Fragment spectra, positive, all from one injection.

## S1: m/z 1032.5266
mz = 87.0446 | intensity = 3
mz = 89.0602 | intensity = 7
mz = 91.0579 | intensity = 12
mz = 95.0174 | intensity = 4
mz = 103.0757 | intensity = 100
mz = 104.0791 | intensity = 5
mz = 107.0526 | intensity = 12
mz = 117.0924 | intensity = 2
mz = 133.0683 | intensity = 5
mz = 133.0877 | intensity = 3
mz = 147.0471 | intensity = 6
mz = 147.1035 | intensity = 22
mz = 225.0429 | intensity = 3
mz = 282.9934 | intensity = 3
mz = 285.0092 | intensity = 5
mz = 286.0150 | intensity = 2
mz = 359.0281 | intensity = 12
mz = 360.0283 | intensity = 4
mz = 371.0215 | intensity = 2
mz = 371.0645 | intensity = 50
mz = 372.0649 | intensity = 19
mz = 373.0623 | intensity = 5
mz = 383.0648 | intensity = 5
By mass alone: 103.0757 C5H11O2+, 89.0602 C4H9O2+. No formula scored well. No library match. Retention time: 479 s.

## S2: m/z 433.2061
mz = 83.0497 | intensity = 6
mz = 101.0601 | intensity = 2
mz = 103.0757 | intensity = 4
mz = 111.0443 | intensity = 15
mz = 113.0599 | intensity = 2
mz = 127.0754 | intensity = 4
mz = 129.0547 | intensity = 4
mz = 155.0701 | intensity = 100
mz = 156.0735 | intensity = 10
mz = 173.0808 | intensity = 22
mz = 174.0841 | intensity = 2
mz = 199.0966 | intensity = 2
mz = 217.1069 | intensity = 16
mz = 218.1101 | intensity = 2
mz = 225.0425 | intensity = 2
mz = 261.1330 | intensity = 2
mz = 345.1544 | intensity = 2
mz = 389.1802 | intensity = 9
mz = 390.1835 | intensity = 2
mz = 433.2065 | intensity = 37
Tentatively 1,4,7,14,17,20-hexaoxacyclohexacosane-8,13,21,26-tetrone, O=C1CCCCC(=O)OCCOCCOC(=O)CCCCC(=O)OCCOCCO1 (C20H32O10, [M+H]+). (p = 0.67). Retention time: 479 s.
Annotated peaks: 83.0497 C5H7O+ | 111.0443 C6H7O2+ | 127.0754 C7H11O2+ | 129.0547 C6H9O3+ | 173.0808 C8H13O4+ | 217.1069 C10H17O5+ | 389.1802 C18H29O9+ (loss of C2H4O) | 433.2065 precursor
Ranked candidates for C20H32O10 [M+H]+: 1,4,7,14,17,20-hexaoxacyclohexacosane-8,13,21,26-tetrone, O=C1CCCCC(=O)OCCOCCOC(=O)CCCCC(=O)OCCOCCO1, p=0.67 | not listed, p=0.33

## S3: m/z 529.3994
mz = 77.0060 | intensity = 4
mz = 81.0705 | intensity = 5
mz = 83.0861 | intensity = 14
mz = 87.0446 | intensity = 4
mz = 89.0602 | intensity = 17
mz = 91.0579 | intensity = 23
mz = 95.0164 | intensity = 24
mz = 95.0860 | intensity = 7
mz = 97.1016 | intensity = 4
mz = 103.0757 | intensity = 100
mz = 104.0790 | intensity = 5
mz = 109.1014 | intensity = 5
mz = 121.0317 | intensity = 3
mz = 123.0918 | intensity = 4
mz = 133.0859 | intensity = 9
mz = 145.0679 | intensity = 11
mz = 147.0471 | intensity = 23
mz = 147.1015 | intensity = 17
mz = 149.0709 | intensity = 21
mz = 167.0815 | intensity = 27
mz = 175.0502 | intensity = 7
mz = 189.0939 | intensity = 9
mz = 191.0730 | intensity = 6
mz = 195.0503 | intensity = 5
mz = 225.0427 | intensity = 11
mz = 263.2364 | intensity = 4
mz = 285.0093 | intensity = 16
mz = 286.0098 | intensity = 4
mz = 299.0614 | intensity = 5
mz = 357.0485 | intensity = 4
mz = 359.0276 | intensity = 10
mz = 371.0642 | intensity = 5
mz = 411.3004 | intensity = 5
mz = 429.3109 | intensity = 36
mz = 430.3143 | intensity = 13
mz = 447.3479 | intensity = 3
Tentative composition C32H53N2O4+. This spectrum alone may not be enough to confirm it. (p = 0.58). Retention time: 473 s.
Annotated peaks: 81.0705 C6H9+ | 83.0861 C6H11+ | 95.0860 C7H11+ | 103.0757 C5H11O2+ | 109.1014 C8H13+ | 123.0918 C7H11N2+ | 147.1015 C7H15O3+ | 149.0709 C8H9N2O+ | 167.0815 C8H11N2O2+ | 175.0502 C9H7N2O2+ | 411.3004 C26H39N2O2+ | 429.3109 C26H41N2O3+

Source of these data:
Organism: Homo sapiens
MS platform: Q Exactive
Preparation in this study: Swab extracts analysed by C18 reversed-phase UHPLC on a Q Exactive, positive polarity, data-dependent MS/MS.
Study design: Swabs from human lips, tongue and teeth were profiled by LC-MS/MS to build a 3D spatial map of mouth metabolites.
Method: C18 RP-UHPLC, Q Exactive, positive mode
Material: mouth swab
Title: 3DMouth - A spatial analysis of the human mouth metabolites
